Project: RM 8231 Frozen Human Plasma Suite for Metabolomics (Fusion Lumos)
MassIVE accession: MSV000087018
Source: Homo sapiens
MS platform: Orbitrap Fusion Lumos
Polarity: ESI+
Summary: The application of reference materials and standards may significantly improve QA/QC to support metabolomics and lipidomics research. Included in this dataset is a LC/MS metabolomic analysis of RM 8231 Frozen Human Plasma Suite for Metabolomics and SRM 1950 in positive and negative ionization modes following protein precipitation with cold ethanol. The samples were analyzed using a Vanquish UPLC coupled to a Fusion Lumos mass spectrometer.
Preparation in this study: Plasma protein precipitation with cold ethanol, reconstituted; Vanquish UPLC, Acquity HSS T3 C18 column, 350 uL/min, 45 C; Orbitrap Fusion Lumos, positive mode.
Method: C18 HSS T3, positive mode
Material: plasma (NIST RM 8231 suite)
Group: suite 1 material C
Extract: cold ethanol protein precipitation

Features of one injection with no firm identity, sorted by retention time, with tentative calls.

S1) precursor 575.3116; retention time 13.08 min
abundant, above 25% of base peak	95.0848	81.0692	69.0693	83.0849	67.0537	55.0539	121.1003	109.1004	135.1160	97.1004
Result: Low-mass fragments fit 135.1160 C10H15+, 121.1003 C9H13+, 109.1004 C8H13+, 97.1004 C7H13+, 95.0848 C7H11+, 83.0849 C6H11+, 81.0692 C6H9+, 69.0693 C5H9+, 67.0537 C5H7+, 55.0539 C4H7+. No formula scored well. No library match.

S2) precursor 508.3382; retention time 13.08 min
low abundance, below 5%	464.2244	67.0538 [C5H7+]	147.9845	124.9992 [C2H6O4P+]	105.0695
less abundant, 5-25%	86.0959 [C5H12N+]	384.2574	104.1064 [C5H14NO+]
abundant, above 25% of base peak	184.0727 [C5H15NO4P+]	146.9811
Result: A weak lead: LPC 17:1, C25H50NO7P, [M+H]+.

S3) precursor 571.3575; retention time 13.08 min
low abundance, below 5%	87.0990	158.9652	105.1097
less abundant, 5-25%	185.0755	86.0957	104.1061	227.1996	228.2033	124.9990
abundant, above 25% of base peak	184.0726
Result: Lipid LPC 22:5 (C30H52NO7P, [M+H]+); chains and positions are not fixed. The selected precursor is its M+1 isotope peak.

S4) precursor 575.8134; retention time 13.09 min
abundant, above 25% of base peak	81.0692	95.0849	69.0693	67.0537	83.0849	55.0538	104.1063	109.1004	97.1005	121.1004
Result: Low-mass fragments fit 121.1004 C9H13+, 109.1004 C8H13+, 104.1063 C5H14NO+, 97.1005 C7H13+, 95.0849 C7H11+, 83.0849 C6H11+, 81.0692 C6H9+, 69.0693 C5H9+, 67.0537 C5H7+, 55.0538 C4H7+. Commonly read as 104.1063 (choline), though other structures fit. No formula scored well. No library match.

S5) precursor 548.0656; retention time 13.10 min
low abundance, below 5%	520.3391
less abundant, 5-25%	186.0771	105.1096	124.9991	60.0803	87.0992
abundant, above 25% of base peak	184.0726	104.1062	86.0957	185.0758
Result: Low-mass fragments fit 104.1062 C5H14NO+, 86.0957 C5H12N+, 60.0803 C3H10N+. Commonly read as 104.1062 (choline), though other structures fit. Ranked ion formulas (unconfirmed): C15H24N3O15P2+ 0.39. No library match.

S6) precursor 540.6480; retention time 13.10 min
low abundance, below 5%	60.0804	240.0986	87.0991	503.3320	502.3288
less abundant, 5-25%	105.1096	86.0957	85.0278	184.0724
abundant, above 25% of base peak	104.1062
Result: Low-mass fragments fit 104.1062 C5H14NO+, 86.0957 C5H12N+, 85.0278 C4H5O2+. Commonly read as 104.1062 (choline), though other structures fit. No formula scored well. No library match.

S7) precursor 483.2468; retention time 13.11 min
low abundance, below 5%	439.2202
less abundant, 5-25%	337.2724 [C21H37O3+]	184.0724 [C9H12O4+•]	81.0692 [C6H9+]	67.0537 [C5H7+]	95.0848 [C7H11+]	104.1062	69.0693 [C5H9+]
abundant, above 25% of base peak	483.2458 [C23H41NaO7P+ (precursor)]	146.9809 [C2H5NaO4P+]
Result: Ion formula probably C23H41NaO7P+. This ion alone may not settle the call.

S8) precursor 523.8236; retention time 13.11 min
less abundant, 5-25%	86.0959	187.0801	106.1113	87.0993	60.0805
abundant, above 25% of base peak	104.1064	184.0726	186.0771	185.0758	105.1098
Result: Low-mass fragments fit 104.1064 C5H14NO+, 86.0959 C5H12N+, 60.0805 C3H10N+. Commonly read as 104.1064 (choline), though other structures fit. No formula scored well. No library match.
